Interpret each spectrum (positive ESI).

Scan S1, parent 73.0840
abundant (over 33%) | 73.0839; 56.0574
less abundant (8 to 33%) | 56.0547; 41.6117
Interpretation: Composition C4H10N+; not identified further. The selected precursor is its M+1 isotope peak. Observed at 18.5 min. Energy setting: 50.

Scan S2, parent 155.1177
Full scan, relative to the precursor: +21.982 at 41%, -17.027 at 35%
abundant (over 33%) | 109.7811; 99.5145; 88.8046; 86.0963 [C5H12N+ loss of C3H3NO]; 84.0810 [C5H10N+ loss of C3H5NO]; 49.6408
Interpretation: Composition C8H15N2O+; not identified further. Observed at 18.5 min. Energy setting: 50.

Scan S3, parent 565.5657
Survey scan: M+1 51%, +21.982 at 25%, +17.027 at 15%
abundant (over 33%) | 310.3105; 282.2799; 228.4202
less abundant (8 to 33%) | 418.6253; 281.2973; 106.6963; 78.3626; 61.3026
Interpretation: Likely formula C36H72N2O2 ([M+H]+, ion C36H73N2O2+). Observed at 18.5 min. Energy setting: 50.

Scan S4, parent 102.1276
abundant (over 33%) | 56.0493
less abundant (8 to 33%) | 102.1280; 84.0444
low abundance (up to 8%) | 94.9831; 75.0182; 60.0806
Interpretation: Composition C6H16N+; not identified further. The spectrum may be mixed. Observed at 18.5 min. Energy setting: 50.

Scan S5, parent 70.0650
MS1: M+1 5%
abundant (over 33%) | 70.0650 [precursor]
low abundance (up to 8%) | 68.0494; 43.0541 [C3H7+ loss of HCN]; 41.0385 [C3H5+ loss of CH3N]
Interpretation: Composition C4H8N+; not identified further. Observed at 18.5 min. Energy setting: 50.

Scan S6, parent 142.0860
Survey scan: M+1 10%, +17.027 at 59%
abundant (over 33%) | 142.0862 [precursor]; 70.0650 [C4H8N+ loss of C3H4O2]
less abundant (8 to 33%) | 116.9820; 114.0922 [C6H12NO+ loss of CO]; 96.9976; 96.0805 [C6H10N+ loss of CH2O2]; 83.9555; 45.0493
Interpretation: Composition C7H12NO2+; not identified further. This scan alone may not settle the call. Observed at 18.5 min. Energy setting: 50.

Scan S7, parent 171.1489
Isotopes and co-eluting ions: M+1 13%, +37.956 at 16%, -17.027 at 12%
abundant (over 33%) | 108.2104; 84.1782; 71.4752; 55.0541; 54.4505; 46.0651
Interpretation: Composition C9H19N2O+; not identified further. This scan alone may not settle the call. Some main peaks are unassigned, so the spectrum may be mixed. Observed at 18.5 min. Energy setting: 50.

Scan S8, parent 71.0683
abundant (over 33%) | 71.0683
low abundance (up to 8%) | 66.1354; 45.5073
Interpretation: Composition C4H8N+; not identified further. The selected precursor is its M+1 isotope peak. Observed at 18.5 min. Energy setting: 50.

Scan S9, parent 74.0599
abundant (over 33%) | 74.0599 [precursor]; 57.0334 [C3H5O+ loss of NH3]; 56.0493 [C3H6N+ loss of H2O]
less abundant (8 to 33%) | 46.0650 [C2H8N+ loss of CO]
low abundance (up to 8%) | 70.3679; 57.3946
Interpretation: Likely formula C3H7NO ([M+H]+, ion C3H8NO+). Observed at 18.5 min. Energy setting: 50.
Chance of each structure for C3H7NO [M+H]+: Aminoacetone, CC(=O)CN: 0.39; Propanamide, CCC(N)=O: 0.09; 2-aminoprop-2-en-1-ol, C=C(N)CO: 0.03; not listed: 0.49

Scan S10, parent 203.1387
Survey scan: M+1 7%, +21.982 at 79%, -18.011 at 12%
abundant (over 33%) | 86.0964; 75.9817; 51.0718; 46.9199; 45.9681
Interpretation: Tentative composition C9H19N2O3+. Some main peaks are unassigned, so the spectrum may be mixed. Observed at 18.5 min. Energy setting: 50.

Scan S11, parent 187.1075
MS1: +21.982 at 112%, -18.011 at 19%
abundant (over 33%) | 70.0649 [C4H8N+]
less abundant (8 to 33%) | 43.4642; 43.0287
Interpretation: Likely formula C8H14N2O3 ([M+H]+, ion C8H15N2O3+). Observed at 18.5 min. Energy setting: 50.
Chance of each structure for C8H14N2O3 [M+H]+: Alanyl-proline, CC(N)C(=O)N1CCCC1C(=O)O: 0.05; Methyl prolylglycinate, COC(=O)CNC(=O)C1CCCN1: 0.05; not listed: 0.90

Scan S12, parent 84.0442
abundant (over 33%) | 84.0442 [precursor]; 56.0493 [C3H6N+ loss of CO]
less abundant (8 to 33%) | 63.5265; 43.2314
Interpretation: Likely formula C4H5NO ([M+H]+, ion C4H6NO+). This scan alone may not settle the call. The spectrum may be mixed. Observed at 18.5 min. Energy setting: 50.

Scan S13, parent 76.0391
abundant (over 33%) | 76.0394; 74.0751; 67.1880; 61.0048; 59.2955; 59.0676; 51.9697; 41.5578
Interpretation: Tentative composition C2H6NO2+. Some main peaks are unassigned, so the spectrum may be mixed. Observed at 18.6 min. Energy setting: 50.

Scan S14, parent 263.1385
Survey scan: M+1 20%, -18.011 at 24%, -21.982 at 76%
abundant (over 33%) | 70.0650 [C4H8N+]
low abundance (up to 8%) | 228.4212; 106.2368; 87.9579; 86.0967 [C5H12N+]; 50.6573
Interpretation: Tentative composition C14H19N2O3+. Observed at 18.6 min. Energy setting: 50.
Chance of each structure for C14H18N2O3 [M+H]+: Prolylyphenylalanine, O=C(O)C(Cc1ccccc1)NC(=O)C1CCCN1: 0.29; not listed: 0.71

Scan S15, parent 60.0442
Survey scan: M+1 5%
abundant (over 33%) | 60.0443 [precursor]; 43.0178 [C2H3O+ loss of NH3]
less abundant (8 to 33%) | 42.0338 [C2H4N+ loss of H2O]
low abundance (up to 8%) | 47.2289; 46.6274
Interpretation: [M+H]+ of C2H5NO; a weak lead is Acetamide, CC(N)=O or something close to it. Class: Carboximidic acids and derivatives. Observed at 18.6 min. Energy setting: 50.
Chance of each structure for C2H5NO [M+H]+: Acetamide, CC(N)=O: 0.48; not listed: 0.52

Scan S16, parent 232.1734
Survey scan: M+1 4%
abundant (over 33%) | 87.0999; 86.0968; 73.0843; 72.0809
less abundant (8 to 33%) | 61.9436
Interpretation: [M+H]+ of C11H22N2O3; a weak lead is ValylIsoleucine, CCC(C)C(NC(=O)C(N)C(C)C)C(=O)O or something close to it. Class: Carboxylic acids and derivatives. The selected precursor is its M+1 isotope peak. Observed at 18.6 min. Energy setting: 50.

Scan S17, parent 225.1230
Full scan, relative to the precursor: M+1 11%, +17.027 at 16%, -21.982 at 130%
abundant (over 33%) | 86.0963 [C5H12N+]; 84.0444 [C4H6NO+]
less abundant (8 to 33%) | 147.6630; 139.5310; 123.2086; 111.0553 [C5H7N2O+]; 58.5980
Interpretation: Composition C11H17N2O3+; not identified further. Observed at 18.6 min. Energy setting: 50.

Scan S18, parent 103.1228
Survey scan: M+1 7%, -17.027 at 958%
abundant (over 33%) | 86.0965 [C5H12N+ loss of NH3]
less abundant (8 to 33%) | 77.0386; 67.8044; 66.8723; 53.4383; 46.2204
Interpretation: Likely Cadaverine, NCCCCCN (C5H14N2, [M+H]+). Observed at 18.6 min. Energy setting: 50.
Chance of each structure for C5H14N2 [M+H]+: Cadaverine, NCCCCCN: 0.86; not listed: 0.14

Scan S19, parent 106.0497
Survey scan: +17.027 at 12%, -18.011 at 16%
abundant (over 33%) | 60.0444 [C2H6NO+ loss of CH2O2]
less abundant (8 to 33%) | 100.4106; 65.0012; 46.6350; 43.1500; 43.1432; 42.0338 [C2H4N+ loss of CH2O2 + H2O]
Interpretation: Likely formula C3H7NO3 ([M+H]+, ion C3H8NO3+). Class: Carboxylic acids and derivatives. Observed at 18.6 min. Energy setting: 50.
Chance of each structure for C3H7NO3 [M+H]+: SERINE, NC(CO)C(=O)O: 0.34; not listed: 0.66

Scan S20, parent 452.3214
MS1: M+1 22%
abundant (over 33%) | 369.0603; 294.9775; 276.2719; 264.2376; 163.1334 [C8H19O3+]; 155.0706 [C8H11O3+]; 89.0601 [C4H9O2+]
Interpretation: [M+NH4]+ of C22H42O8; a weak lead is Bis[2-(2-butoxyethoxy)ethyl] hexandioate, CCCCOCCOCCOC(=O)CCCCC(=O)OCCOCCOCCCC or something close to it. Observed at 18.6 min. Energy setting: 50.
Chance of each structure for C22H42O8 [M+NH4]+: Bis[2-(2-butoxyethoxy)ethyl] hexandioate, CCCCOCCOCCOC(=O)CCCCC(=O)OCCOCCOCCCC: 0.27; CCCCCCCCCCCC(=O)OCC(O)C1OCC(OCCO)C1OCCO: 0.03; not listed: 0.70

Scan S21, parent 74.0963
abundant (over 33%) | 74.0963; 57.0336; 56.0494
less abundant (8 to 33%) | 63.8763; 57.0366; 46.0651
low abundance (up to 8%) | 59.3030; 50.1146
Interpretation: Tentative composition C4H12N+. The spectrum may be mixed. Observed at 18.6 min. Energy setting: 50.

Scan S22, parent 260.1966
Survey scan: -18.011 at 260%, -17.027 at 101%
abundant (over 33%) | 228.4259; 84.0807 [C5H10N+]
less abundant (8 to 33%) | 228.4001; 142.7461; 119.2092; 111.5807; 86.0966 [C5H12N+]
Interpretation: Likely formula C12H25N3O3 ([M+H]+, ion C12H26N3O3+). Observed at 18.6 min. Energy setting: 50.

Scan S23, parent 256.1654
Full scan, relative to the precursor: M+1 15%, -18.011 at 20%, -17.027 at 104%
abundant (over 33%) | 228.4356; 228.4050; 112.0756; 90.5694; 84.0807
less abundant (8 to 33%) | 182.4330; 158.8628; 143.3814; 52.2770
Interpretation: Composition C12H22N3O3+; not identified further. This scan alone may not settle the call. Some main peaks are unassigned, so the spectrum may be mixed. Observed at 18.6 min. Energy setting: 50.

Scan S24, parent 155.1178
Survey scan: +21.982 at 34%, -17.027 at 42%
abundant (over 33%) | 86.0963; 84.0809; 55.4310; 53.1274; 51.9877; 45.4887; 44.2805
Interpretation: Likely formula C8H14N2O ([M+H]+, ion C8H15N2O+). Some main peaks are unassigned, so the spectrum may be mixed. Observed at 18.6 min. Energy setting: 50.

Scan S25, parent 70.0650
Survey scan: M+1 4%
abundant (over 33%) | 70.0651 [precursor]
low abundance (up to 8%) | 68.0493; 43.0542 [C3H7+ loss of HCN]; 41.0386 [C3H5+ loss of CH3N]
Interpretation: Composition C4H8N+; not identified further. Observed at 18.6 min. Energy setting: 50.

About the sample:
Organism: Escherichia coli
Acquired on: Thermo Orbitrap Exploris 240
Time: 4 h
Strain: clinical isolate
Material: culture supernatant
Treatment: untreated growth control
Dataset: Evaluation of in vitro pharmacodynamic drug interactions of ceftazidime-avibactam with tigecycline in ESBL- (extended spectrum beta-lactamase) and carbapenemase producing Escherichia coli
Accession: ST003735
